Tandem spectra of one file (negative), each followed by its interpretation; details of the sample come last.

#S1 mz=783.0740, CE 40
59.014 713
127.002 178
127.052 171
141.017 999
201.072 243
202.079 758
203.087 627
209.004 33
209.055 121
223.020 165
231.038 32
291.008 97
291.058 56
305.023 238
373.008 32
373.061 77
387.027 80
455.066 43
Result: By mass alone: 127.052 C5H7N2O2-, 59.014 C2H3O2-. No confident formula. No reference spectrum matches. Retention time: 255 s.

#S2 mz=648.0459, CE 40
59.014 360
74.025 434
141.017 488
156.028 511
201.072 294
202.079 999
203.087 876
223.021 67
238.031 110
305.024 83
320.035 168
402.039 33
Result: By mass alone: 74.025 C2H4NO2-, 59.014 C2H3O2-. Often a marker: 74.025 (glycinate); isomers are possible. No confident formula. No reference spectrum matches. Retention time: 271 s.

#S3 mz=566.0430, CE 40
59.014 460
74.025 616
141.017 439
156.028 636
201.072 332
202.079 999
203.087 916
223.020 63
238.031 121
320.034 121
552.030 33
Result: By mass alone: 74.025 C2H4NO2-, 59.014 C2H3O2-. Often a marker: 74.025 (glycinate); isomers are possible. No confident formula. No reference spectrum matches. Retention time: 271 s.

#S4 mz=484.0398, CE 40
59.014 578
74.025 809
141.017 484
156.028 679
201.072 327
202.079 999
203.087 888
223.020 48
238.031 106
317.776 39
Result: By mass alone: 74.025 C2H4NO2-, 59.014 C2H3O2-. Often a marker: 74.025 (glycinate); isomers are possible. No confident formula. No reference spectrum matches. Retention time: 271 s.

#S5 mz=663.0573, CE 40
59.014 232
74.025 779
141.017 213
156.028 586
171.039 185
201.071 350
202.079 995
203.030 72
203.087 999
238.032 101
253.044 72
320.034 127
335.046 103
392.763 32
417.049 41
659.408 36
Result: By mass alone: 74.025 C2H4NO2-, 59.014 C2H3O2-. Often a marker: 74.025 (glycinate); isomers are possible. No confident formula. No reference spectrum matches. Retention time: 271 s.

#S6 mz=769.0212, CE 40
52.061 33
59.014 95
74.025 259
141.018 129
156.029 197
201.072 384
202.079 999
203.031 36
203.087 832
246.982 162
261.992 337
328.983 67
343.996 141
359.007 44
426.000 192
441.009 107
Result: By mass alone: 74.025 C2H4NO2-, 59.014 C2H3O2-. Often a marker: 74.025 (glycinate); isomers are possible. No confident formula. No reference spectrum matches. Retention time: 271 s.

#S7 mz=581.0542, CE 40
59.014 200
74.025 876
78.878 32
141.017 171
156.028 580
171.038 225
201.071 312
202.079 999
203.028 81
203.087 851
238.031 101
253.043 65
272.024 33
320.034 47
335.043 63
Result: By mass alone: 74.025 C2H4NO2-, 59.014 C2H3O2-. Often a marker: 74.025 (glycinate); isomers are possible. No confident formula. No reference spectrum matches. Retention time: 271 s.

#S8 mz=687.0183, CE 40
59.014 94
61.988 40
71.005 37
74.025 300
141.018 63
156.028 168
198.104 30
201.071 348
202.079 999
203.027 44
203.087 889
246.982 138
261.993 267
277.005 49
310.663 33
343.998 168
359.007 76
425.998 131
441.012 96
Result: By mass alone: 74.025 C2H4NO2-, 59.014 C2H3O2-. Often a marker: 74.025 (glycinate); isomers are possible. No confident formula. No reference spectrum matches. Retention time: 272 s.

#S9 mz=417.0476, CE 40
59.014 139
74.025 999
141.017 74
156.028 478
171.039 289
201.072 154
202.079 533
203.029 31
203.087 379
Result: By mass alone: 74.025 C2H4NO2-, 59.014 C2H3O2-. Often a marker: 74.025 (glycinate); isomers are possible. No confident formula. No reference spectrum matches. Retention time: 272 s.

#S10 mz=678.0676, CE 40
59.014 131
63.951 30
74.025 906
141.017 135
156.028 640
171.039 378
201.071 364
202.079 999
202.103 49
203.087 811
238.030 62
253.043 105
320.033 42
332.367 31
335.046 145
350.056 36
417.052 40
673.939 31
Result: By mass alone: 74.025 C2H4NO2-, 59.014 C2H3O2-. Often a marker: 74.025 (glycinate); isomers are possible. No confident formula. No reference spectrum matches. Retention time: 272 s.

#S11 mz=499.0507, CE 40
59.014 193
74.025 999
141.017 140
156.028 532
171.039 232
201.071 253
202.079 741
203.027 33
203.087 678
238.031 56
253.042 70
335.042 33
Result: By mass alone: 74.025 C2H4NO2-, 59.014 C2H3O2-. Often a marker: 74.025 (glycinate); isomers are possible. No confident formula. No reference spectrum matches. Retention time: 272 s.

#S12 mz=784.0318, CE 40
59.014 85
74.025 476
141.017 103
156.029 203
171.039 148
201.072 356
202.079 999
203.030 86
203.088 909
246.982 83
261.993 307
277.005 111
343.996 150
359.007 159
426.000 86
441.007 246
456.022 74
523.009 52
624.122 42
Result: By mass alone: 74.025 C2H4NO2-, 59.014 C2H3O2-. Often a marker: 74.025 (glycinate); isomers are possible. No confident formula. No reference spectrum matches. Retention time: 272 s.

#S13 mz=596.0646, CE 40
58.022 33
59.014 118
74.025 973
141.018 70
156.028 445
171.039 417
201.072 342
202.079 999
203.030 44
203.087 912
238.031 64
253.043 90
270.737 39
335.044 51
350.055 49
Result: By mass alone: 74.025 C2H4NO2-, 59.014 C2H3O2-. Often a marker: 74.025 (glycinate); isomers are possible. No confident formula. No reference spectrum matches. Retention time: 272 s.

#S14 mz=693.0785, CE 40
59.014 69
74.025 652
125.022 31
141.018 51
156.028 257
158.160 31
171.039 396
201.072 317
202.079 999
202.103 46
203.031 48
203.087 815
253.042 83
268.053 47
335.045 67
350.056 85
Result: By mass alone: 74.025 C2H4NO2-, 59.014 C2H3O2-. Often a marker: 74.025 (glycinate); isomers are possible. No confident formula. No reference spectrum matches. Retention time: 272 s.

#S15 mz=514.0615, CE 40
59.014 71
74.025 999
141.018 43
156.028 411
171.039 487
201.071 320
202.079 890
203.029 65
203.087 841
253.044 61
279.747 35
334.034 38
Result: By mass alone: 74.025 C2H4NO2-, 59.014 C2H3O2-. Often a marker: 74.025 (glycinate); isomers are possible. No confident formula. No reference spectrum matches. Retention time: 272 s.

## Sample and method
MS platform: Thermo Orbitrap Exploris 120
Run type: pooled QC
Run details: material: Tumor cells; chromatography: HILIC; Atlantis Premier BEH Z-HILIC Column (2.1 × 100 mm, 1.7 μm)
Project: Metabolic Flux Analysis of Glycolysis and the Pentose Phosphate Pathway Using U-¹³C-Glucose Stable Isotope Tracing in Wild-type and sgTIGAR HT-29 Cl.16E Cells
Repository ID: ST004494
